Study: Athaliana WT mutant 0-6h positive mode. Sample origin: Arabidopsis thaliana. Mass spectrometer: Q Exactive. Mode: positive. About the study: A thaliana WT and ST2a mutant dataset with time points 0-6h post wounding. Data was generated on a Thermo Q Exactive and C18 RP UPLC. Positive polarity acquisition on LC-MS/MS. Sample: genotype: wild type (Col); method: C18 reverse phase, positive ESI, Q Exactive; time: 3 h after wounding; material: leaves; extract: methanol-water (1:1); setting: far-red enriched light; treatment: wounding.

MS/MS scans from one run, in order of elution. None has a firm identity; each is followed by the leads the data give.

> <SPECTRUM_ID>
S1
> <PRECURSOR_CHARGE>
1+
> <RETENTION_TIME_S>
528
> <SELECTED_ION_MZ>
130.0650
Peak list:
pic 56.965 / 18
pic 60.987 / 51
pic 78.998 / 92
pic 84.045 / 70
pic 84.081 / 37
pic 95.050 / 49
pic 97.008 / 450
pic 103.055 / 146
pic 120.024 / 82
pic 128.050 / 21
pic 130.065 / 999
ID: The ion is C9H8N+.

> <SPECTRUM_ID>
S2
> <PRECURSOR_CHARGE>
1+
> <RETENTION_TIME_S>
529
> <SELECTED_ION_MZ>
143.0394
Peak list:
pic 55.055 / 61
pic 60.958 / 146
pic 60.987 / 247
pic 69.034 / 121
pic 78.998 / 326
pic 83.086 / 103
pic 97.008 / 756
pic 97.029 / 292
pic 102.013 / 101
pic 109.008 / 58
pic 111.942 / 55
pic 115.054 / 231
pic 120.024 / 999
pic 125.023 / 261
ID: By mass alone: 69.034 C4H5O+, 55.055 C4H7+.

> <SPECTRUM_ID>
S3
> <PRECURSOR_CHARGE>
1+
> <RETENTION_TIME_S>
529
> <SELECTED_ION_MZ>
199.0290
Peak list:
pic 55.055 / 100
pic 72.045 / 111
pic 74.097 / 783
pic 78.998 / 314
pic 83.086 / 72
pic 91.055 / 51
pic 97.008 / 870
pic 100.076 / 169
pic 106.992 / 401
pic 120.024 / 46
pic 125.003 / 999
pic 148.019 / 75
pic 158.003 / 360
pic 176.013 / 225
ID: By mass alone: 91.055 C7H7+, 72.045 C3H6NO+, 55.055 C4H7+.

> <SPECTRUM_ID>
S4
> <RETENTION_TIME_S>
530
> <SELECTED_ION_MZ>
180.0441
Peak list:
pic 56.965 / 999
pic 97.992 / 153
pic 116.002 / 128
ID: Reads as calcium adduct ion (CaC6H10N3O+). (p = 0.90)

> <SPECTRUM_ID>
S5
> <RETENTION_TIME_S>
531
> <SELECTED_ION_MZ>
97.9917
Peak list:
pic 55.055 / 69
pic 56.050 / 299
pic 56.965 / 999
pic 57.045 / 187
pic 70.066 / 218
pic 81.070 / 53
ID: Unknown.

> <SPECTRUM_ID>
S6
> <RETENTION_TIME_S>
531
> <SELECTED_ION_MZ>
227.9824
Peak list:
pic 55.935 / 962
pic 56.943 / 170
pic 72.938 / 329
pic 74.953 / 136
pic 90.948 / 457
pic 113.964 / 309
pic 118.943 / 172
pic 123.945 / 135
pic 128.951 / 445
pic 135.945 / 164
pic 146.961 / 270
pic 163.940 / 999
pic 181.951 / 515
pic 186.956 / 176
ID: Reads as inorganic or metal-containing ion. (p = 0.80)

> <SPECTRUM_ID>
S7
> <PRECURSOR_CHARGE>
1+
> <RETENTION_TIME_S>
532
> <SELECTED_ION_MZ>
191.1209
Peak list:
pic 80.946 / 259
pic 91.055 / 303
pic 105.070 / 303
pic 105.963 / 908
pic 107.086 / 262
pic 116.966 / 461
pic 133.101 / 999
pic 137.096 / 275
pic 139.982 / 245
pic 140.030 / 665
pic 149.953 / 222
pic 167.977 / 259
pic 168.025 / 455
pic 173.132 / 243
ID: Ion formula probably C8H19N2OS+. Another ion of the same compound would help confirm this. Much of the strong signal is not assigned to this ion.

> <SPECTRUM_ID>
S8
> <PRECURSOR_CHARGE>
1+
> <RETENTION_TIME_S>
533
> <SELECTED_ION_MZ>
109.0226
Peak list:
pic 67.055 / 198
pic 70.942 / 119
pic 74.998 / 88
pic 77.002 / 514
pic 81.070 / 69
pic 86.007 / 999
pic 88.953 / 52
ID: Not annotated.

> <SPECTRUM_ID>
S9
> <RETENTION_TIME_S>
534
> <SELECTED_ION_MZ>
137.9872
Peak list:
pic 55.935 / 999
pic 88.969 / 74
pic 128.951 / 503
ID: Reads as inorganic or metal-containing ion. (p = 0.80)

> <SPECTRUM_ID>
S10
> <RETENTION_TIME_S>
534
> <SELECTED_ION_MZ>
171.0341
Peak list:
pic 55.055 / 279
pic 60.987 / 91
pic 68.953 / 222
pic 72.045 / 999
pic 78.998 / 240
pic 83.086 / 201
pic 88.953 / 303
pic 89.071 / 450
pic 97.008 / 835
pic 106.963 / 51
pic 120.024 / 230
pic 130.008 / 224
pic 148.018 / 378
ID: By mass alone: 55.055 C4H7+.

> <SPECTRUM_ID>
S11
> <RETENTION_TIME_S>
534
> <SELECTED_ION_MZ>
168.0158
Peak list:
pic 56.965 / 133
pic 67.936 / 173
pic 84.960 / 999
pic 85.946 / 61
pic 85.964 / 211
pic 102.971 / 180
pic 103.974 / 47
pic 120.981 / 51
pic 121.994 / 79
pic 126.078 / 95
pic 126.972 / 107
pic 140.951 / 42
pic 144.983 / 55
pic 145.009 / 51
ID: Reads as inorganic or metal-containing ion. (p = 0.80)

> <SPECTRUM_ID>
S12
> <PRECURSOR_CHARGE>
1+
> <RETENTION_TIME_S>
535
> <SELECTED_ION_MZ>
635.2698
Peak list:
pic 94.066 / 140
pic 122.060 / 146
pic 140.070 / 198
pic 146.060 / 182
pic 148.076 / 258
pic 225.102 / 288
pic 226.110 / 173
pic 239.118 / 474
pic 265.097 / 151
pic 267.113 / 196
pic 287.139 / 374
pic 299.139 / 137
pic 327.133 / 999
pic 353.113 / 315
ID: Ion formula probably C33H39N4O9+. Another ion of the same compound would help confirm this. (p = 0.63).
Assigned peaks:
94.066 C6H8N+
122.060 C7H8NO+
140.070 C7H10NO2+
146.060 C9H8NO+
148.076 C9H10NO+
225.102 C14H13N2O+
226.110 C14H14N2O+•
299.139 C17H19N2O3+
327.133 C15H21NO7+•
353.113 C19H17N2O5+

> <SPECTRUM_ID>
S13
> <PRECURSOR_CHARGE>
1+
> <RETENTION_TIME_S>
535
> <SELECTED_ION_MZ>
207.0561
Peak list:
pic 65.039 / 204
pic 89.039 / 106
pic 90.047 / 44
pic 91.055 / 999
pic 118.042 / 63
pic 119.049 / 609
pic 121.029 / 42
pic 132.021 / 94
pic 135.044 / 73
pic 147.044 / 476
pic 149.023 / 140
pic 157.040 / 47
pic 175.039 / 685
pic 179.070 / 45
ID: By mass alone: 91.055 C7H7+, 89.039 C7H5+, 65.039 C5H5+. Commonly read as 91.055 (benzyl or tropylium), though other structures fit.

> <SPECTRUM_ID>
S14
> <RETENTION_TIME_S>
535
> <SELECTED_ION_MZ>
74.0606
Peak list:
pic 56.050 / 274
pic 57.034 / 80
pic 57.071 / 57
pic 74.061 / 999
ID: Ion formula probably C3H8NO+. (p = 0.89).
Candidates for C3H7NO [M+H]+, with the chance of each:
2-aminoprop-2-en-1-ol, C=C(N)CO, p=0.15
N-Methylacetamide, CNC(C)=O, p=0.11
Propanamide, CCC(N)=O, p=0.09
3-aminoprop-2-en-1-ol, NC=CCO, p=0.08
Aminoacetone, CC(=O)CN, p=0.07
none of these, p=0.50
Assigned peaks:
56.050 C3H6N+ (loss of H2O)
57.034 C3H5O+ (loss of NH3)
74.061 C3H8NO+ precursor

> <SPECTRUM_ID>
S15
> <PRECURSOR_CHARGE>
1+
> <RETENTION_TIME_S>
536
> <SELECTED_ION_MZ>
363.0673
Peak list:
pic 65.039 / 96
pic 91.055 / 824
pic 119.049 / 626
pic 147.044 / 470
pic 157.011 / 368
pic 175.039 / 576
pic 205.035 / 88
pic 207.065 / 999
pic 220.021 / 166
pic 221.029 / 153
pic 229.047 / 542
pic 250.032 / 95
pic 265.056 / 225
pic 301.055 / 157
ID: Tentatively Sinapoyl malate, COc1cc(C=CC(=O)OC(CC(=O)O)C(=O)O)cc(OC)c1O (C15H16O9, [M+Na]+). (p = 0.70).
Candidates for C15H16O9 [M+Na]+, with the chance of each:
Sinapoyl malate, COc1cc(C=CC(=O)OC(CC(=O)O)C(=O)O)cc(OC)c1O, p=0.70
none of these, p=0.30
Assigned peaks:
65.039 C5H5+
91.055 C7H7+
119.049 C8H7O+
147.044 C9H7O2+
157.011 C4H6NaO5+
175.039 C10H7O3+ (loss of C5H9NaO6)
205.035 C7H9O7+ (loss of C8H7NaO2)
207.065 C11H11O4+ (loss of C4H5NaO5)
220.021 C7H8O8+•
221.029 C7H9O8+ (loss of C8H7NaO)
229.047 C11H10NaO4+ (loss of C4H6O5)
265.056 C9H13O9+ (loss of C6H3Na)
301.055 C12H13O9+ (loss of C3H3Na)

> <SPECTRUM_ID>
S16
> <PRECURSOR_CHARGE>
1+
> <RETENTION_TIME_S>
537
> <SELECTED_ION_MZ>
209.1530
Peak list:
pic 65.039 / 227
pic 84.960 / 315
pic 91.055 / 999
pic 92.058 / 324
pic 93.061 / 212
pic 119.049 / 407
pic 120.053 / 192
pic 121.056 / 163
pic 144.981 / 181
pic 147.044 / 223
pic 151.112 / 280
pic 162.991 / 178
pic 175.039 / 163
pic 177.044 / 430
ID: Ion C13H21O2+, likely [M+H]+ of C13H20O2; structure open. Much of the strong signal is not assigned to this ion.

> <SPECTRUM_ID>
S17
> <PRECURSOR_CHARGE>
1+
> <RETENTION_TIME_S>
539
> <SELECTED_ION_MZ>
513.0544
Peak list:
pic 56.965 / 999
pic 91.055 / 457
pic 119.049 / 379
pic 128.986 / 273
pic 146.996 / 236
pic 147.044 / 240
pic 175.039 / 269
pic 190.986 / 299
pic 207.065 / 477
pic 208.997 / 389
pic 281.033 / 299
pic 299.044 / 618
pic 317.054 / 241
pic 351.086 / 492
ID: Reads as calcium adduct ion (CaC18H18N4O10Na+). (p = 0.69)

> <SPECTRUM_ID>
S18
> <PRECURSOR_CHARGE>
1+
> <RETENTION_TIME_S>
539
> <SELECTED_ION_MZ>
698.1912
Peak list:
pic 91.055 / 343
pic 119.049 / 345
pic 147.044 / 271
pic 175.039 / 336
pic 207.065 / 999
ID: Ion C30H36NO18+, likely [M+NH4]+ of C30H32O18; structure open. (p = 0.72).
Assigned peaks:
91.055 C7H7+
119.049 C8H7O+
147.044 C9H7O2+
175.039 C10H7O3+
207.065 C11H11O4+

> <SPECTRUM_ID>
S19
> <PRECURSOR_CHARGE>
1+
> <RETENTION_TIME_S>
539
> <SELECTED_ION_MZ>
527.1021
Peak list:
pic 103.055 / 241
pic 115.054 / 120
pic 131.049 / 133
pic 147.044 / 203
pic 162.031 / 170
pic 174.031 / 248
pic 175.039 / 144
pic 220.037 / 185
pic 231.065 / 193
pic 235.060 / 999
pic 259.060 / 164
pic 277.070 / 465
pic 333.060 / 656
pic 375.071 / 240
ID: By mass alone: 115.054 C9H7+, 103.055 C8H7+.

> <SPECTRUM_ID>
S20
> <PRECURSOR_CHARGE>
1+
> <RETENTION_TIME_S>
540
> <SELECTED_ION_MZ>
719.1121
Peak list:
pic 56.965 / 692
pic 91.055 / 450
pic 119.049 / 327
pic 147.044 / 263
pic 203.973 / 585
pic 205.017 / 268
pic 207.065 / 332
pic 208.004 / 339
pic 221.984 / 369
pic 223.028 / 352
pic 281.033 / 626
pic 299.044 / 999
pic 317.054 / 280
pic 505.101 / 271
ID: By mass alone: 91.055 C7H7+. Commonly read as 91.055 (benzyl or tropylium), though other structures fit.

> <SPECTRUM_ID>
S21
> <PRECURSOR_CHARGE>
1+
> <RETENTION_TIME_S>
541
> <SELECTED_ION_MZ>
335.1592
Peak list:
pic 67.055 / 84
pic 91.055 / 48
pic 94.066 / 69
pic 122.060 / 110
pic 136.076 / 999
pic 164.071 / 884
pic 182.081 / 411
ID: Tentative formulas, best first: C17H23N2O5+, score 0.71. Top candidate: [M+H]+ of C17H22N2O5. Assuming C17H23N2O5+: fragments: 182.081 C9H12NO3+, 164.071 C9H10NO2+, 136.076 C8H10NO+, 122.060 C7H8NO+, 94.066 C6H8N+, 91.055 C7H7+, 67.055 C5H7+.

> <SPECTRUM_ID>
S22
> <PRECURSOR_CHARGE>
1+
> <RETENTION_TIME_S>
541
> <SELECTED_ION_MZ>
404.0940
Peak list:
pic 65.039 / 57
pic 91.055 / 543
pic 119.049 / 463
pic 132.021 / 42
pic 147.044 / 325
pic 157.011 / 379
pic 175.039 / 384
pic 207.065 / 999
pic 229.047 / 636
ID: Ion formula probably C17H19NNaO9+. (p = 0.70).
Assigned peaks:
65.039 C5H5+
91.055 C7H7+
119.049 C8H7O+
147.044 C9H7O2+
157.011 C4H6NaO5+
175.039 C10H7O3+
207.065 C11H11O4+ (loss of C6H8NNaO5)
229.047 C11H10NaO4+ (loss of C6H9NO5)

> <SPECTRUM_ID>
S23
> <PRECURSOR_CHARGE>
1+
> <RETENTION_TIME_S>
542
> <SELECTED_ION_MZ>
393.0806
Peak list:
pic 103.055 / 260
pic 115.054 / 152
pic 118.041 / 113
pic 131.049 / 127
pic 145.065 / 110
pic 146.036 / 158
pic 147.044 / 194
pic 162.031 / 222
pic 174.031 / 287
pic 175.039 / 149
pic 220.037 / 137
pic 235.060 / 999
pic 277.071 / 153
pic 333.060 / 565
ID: Ion formula probably C18H17O10+. (p = 0.59).
Assigned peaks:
103.055 C8H7+
115.054 C9H7+
118.041 C8H6O+•
131.049 C9H7O+
145.065 C10H9O+
146.036 C9H6O2+•
147.044 C9H7O2+
162.031 C9H6O3+•
174.031 C10H6O3+•
175.039 C10H7O3+
220.037 C11H8O5+•
235.060 C12H11O5+ (loss of C6H6O5)
277.071 C14H13O6+ (loss of C4H4O4)

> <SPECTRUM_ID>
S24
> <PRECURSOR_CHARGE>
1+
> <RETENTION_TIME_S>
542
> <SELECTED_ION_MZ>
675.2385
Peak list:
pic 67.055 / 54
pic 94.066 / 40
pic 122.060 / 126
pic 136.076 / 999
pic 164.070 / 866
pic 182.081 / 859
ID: By mass alone: 122.060 C7H8NO+, 67.055 C5H7+.

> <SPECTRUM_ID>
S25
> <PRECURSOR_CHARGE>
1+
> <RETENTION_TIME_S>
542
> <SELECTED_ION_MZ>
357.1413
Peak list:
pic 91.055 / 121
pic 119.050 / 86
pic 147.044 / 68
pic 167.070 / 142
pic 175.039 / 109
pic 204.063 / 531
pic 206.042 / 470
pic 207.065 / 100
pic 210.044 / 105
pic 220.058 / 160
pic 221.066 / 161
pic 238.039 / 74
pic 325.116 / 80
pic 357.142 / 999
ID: Mass differences fit CH4O to 325.116. By mass alone: 91.055 C7H7+. Commonly read as 91.055 (benzyl or tropylium), though other structures fit.

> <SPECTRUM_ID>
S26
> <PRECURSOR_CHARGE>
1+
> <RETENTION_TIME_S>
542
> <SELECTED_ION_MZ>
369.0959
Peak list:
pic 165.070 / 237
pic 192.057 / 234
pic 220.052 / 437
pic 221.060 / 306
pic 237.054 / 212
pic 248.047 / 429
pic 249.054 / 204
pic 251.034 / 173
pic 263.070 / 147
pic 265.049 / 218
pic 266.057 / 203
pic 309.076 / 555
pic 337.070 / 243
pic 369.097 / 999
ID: Ion formula probably C20H17O7+. (p = 0.77).
Assigned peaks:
165.070 C13H9+
192.057 C14H8O+•
220.052 C15H8O2+•
221.060 C15H9O2+ (loss of C5H8O5)
249.054 C16H9O3+ (loss of C4H8O4)
263.070 C17H11O3+ (loss of C3H6O4)
265.049 C16H9O4+ (loss of C4H8O3)
369.097 C20H17O7+ precursor

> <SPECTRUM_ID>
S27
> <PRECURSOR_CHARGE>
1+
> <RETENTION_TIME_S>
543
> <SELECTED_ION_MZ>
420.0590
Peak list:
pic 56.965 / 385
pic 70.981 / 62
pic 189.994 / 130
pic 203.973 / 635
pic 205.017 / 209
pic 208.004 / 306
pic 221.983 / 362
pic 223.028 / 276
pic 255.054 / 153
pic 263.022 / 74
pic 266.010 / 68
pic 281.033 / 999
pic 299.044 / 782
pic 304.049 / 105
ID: Reads as metal adduct ion. (p = 0.73)

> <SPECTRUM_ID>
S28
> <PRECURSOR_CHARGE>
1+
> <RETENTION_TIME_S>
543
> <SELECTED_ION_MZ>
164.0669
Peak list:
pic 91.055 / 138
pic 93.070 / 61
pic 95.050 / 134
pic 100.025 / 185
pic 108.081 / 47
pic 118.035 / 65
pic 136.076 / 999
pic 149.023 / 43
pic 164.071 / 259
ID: By mass alone: 95.050 C6H7O+, 93.070 C7H9+, 91.055 C7H7+.

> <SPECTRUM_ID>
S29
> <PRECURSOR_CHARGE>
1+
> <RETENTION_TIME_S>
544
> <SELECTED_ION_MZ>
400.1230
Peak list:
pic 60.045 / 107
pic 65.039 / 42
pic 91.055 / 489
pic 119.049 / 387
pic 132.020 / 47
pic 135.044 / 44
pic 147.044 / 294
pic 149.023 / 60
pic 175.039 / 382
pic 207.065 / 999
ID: Ion C17H22NO10+, likely [M+H]+ of C17H21NO10; structure open. (p = 0.86).
Assigned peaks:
60.045 C2H6NO+
65.039 C5H5+
91.055 C7H7+
119.049 C8H7O+
135.044 C8H7O2+
147.044 C9H7O2+
149.023 C8H5O3+
175.039 C10H7O3+
207.065 C11H11O4+ (loss of C6H11NO6)
